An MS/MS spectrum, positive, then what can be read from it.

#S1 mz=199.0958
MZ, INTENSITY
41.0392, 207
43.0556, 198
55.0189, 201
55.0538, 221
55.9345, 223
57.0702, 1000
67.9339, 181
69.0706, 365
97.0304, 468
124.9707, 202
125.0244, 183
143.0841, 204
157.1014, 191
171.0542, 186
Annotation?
Fragments with one fitting formula: 57.0702 C4H9+, 55.0538 C4H7+. Formula: undetermined. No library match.

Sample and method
Organism: Homo sapiens
Instrument: 6545 Q-TOF LC/MS
Study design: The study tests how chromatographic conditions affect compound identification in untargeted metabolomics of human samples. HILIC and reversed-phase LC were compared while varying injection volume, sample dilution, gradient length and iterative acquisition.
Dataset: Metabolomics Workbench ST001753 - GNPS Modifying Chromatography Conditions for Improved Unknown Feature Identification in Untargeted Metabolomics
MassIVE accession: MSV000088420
